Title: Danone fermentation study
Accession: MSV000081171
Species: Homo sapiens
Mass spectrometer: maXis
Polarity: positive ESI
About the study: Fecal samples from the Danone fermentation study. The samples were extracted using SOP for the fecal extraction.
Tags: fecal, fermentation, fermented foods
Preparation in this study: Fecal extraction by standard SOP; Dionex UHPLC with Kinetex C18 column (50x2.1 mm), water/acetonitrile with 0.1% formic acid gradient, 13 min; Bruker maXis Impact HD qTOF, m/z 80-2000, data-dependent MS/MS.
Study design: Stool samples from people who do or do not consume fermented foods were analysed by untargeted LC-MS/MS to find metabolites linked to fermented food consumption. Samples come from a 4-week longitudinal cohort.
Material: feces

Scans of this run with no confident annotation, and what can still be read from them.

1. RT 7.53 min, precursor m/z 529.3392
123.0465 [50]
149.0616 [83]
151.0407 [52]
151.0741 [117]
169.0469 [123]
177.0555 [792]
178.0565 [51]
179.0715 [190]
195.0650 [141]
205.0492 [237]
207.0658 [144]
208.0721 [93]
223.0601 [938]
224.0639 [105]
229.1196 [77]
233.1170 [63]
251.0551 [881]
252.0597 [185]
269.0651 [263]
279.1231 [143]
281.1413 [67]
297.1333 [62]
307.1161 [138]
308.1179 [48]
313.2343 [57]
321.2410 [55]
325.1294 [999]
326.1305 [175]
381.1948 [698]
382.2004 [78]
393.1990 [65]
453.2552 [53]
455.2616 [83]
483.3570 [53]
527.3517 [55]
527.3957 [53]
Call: Best ion formula, uncertain: C28H49O9+.

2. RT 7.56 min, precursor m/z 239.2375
81.0685 [364]
82.0729 [61]
83.0866 [480]
83.1130 [61]
84.0867 [74]
85.0621 [46]
85.1015 [999] (C6H13+)
86.1072 [133]
87.1063 [76]
95.0845 [569] (C7H11+)
96.0889 [231]
97.0999 [144]
99.1158 [113] (C7H15+)
109.0668 [61]
109.1011 [589] (C8H13+)
110.1024 [52]
111.1127 [46]
113.1324 [166] (C8H17+)
123.1158 [168] (C9H15+)
125.1269 [89]
127.1494 [72]
151.1481 [48] (C11H19+ loss of C5H12O)
155.1804 [39]
156.9926 [57]
163.0755 [308]
164.0783 [50]
165.1660 [94]
184.1771 [61]
197.9206 [61]
221.2314 [109]
226.8845 [48]
233.9484 [65]
239.2396 [220]
Call: C16H31O+; most likely C16H32O2 as [M+H-H2O]+. No structure assigned. This scan alone may not settle the call.
Chance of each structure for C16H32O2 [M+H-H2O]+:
42% Palmitic acid, CCCCCCCCCCCCCCCC(=O)O
3% 2,3-dimethyltetradecanoic acid, CCCCCCCCCCCC(C)C(C)C(=O)O
55% not listed

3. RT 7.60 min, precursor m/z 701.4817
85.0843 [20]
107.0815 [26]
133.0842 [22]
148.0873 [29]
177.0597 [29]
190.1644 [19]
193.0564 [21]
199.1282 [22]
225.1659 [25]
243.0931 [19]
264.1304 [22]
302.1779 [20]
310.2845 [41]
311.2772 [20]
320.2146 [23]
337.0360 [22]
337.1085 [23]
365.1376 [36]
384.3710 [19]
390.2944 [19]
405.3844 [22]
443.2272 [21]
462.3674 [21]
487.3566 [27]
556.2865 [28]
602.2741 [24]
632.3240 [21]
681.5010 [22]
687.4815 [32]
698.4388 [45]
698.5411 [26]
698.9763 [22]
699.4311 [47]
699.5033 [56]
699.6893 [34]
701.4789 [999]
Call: Best ion formula, uncertain: C36H70NaO11+. This scan alone may not settle the call.

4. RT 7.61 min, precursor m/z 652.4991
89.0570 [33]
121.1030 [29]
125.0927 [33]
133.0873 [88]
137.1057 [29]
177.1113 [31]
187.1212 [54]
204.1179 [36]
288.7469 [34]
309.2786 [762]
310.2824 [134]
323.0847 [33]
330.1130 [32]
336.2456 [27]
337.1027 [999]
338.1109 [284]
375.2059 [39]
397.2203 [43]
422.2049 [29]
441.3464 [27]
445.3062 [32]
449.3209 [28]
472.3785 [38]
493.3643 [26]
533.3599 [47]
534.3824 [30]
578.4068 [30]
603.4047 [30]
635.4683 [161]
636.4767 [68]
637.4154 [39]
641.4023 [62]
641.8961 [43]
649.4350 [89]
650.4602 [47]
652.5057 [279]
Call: Ion formula C34H70NO10+; adduct and structure open.

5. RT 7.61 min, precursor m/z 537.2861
142.0257 [8]
282.2758 [11]
319.2297 [9]
393.1961 [8]
405.2026 [10]
406.2208 [8]
407.2206 [28] (C27H27N4+)
419.2296 [8]
420.1956 [13] (C29H26NO2+)
421.2041 [9]
421.2396 [29]
422.2476 [18] (C30H32NO+)
435.2183 [40] (C28H27N4O+)
435.2535 [27] (C29H31N4+)
436.2212 [21]
436.2519 [20] (C30H32N2O+•)
437.2158 [9]
437.2677 [40] (C29H33N4+)
438.2737 [11]
447.2173 [11] (C29H27N4O+ loss of C4H10O2)
448.2209 [11]
449.2338 [69] (C29H29N4O+ loss of C4H8O2)
450.2384 [22]
463.2590 [15]
464.2564 [9] (C32H34NO2+ loss of CH3N3O)
479.2481 [11]
493.3298 [10]
494.2634 [9]
507.2785 [10]
508.2430 [17]
509.2933 [37] (C32H37N4O2+ loss of CO)
510.2948 [15]
531.3505 [14]
535.2706 [198]
535.3884 [29]
537.2865 [999] (C33H37N4O3+ precursor)
Call: C33H37N4O3+; most likely C33H36N4O3 as [M+H]+. No structure assigned. This scan alone may not settle the call.

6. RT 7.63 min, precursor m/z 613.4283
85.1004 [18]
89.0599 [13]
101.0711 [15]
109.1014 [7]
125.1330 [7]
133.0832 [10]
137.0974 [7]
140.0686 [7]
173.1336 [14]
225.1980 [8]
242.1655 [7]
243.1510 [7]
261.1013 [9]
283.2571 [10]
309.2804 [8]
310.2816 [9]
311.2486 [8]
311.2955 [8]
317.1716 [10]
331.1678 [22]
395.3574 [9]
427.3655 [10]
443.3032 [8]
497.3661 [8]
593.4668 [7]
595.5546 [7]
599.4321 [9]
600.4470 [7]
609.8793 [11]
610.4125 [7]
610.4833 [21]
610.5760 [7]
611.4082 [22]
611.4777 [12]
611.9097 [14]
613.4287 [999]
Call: Ion formula C32H62NaO9+; adduct and structure open. This ion alone may not settle the call.

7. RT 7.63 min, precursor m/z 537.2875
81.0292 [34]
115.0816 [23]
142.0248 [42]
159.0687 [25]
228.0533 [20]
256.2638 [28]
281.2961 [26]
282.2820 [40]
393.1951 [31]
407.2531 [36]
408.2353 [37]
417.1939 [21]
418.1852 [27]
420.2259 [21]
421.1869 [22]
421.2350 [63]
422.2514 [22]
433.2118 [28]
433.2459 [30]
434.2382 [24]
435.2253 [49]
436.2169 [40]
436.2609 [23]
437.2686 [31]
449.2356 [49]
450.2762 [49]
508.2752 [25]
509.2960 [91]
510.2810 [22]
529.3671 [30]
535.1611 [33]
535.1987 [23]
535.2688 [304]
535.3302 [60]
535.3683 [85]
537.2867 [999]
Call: Ion formula C33H37N4O3+; adduct and structure open. This scan alone may not settle the call.

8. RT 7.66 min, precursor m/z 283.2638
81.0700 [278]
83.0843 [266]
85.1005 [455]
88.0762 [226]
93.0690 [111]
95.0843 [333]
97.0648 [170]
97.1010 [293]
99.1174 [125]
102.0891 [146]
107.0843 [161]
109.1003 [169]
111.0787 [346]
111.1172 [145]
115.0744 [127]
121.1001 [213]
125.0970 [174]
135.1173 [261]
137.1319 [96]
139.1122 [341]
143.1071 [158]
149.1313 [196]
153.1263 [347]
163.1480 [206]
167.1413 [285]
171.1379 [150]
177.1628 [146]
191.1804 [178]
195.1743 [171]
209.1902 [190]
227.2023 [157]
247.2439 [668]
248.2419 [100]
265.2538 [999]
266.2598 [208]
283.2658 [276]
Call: Ion formula C18H35O2+; adduct and structure open.

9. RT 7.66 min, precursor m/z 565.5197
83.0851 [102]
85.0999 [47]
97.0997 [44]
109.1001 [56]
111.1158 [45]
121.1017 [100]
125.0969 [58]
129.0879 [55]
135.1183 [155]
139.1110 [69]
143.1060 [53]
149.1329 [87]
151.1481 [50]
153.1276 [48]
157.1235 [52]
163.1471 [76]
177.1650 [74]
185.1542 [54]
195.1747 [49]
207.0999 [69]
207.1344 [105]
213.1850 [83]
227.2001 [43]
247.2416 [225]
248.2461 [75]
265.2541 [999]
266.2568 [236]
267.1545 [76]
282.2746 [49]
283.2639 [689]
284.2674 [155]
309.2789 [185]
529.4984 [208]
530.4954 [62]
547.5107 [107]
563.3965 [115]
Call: Ion formula C36H69O4+; adduct and structure open.

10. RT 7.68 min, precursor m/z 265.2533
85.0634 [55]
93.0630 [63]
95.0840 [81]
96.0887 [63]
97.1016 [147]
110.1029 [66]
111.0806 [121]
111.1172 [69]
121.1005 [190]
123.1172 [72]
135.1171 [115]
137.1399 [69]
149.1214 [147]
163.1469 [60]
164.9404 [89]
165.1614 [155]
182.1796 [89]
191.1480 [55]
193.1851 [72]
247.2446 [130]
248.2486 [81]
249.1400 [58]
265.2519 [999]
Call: Ion formula C18H33O+; adduct and structure open.

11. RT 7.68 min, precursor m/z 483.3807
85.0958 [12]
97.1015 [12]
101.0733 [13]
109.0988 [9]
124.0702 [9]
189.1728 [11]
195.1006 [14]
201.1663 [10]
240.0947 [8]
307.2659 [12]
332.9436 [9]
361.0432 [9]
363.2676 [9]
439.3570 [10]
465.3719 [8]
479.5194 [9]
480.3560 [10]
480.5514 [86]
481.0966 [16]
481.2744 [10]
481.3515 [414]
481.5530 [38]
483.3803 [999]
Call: Ion formula C30H52NaO3+; adduct and structure open. This scan alone may not settle the call.

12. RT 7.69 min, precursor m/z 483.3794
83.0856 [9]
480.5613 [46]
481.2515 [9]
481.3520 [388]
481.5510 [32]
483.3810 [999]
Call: Best ion formula, uncertain: C30H52NaO3+. This scan alone may not settle the call.

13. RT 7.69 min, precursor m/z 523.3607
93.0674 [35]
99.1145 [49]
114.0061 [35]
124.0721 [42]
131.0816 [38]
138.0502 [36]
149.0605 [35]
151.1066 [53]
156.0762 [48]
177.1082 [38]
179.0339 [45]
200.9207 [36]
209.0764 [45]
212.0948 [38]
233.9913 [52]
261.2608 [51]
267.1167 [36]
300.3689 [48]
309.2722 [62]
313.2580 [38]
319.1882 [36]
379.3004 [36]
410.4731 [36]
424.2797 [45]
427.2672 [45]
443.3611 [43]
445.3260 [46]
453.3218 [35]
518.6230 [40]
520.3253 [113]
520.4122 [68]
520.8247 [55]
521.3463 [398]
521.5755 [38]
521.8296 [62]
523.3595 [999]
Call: Best ion formula, uncertain: C30H51O7+. This scan alone may not settle the call.

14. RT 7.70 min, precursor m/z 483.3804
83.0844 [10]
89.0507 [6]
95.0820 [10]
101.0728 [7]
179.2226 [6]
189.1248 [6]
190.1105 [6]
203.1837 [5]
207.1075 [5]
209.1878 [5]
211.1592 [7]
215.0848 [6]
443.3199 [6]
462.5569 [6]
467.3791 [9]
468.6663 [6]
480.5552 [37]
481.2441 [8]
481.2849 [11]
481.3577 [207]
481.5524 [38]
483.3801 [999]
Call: Best ion formula, uncertain: C30H52NaO3+. This scan alone may not settle the call.

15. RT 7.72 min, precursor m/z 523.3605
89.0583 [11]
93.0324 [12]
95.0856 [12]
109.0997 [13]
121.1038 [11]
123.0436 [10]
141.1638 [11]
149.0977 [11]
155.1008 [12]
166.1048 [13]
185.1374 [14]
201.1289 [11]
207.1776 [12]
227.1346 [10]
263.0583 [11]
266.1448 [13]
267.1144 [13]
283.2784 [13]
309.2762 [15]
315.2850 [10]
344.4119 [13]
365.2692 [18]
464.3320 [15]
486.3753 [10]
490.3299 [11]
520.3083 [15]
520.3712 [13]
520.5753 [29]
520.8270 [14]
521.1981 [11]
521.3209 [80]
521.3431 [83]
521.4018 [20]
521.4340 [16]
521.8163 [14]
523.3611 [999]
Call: Best ion formula, uncertain: C28H52NaO7+.

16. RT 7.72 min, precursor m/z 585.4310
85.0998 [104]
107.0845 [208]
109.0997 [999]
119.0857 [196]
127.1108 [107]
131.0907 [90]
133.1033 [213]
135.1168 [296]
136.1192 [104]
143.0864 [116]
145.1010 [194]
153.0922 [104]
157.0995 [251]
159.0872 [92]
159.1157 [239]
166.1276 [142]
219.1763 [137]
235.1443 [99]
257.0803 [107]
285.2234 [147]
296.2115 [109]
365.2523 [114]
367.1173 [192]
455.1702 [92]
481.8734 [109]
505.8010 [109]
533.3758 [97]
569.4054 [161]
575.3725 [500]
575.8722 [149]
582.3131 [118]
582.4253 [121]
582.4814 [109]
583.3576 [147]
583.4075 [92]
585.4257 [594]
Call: Best ion formula, uncertain: C40H57O3+.
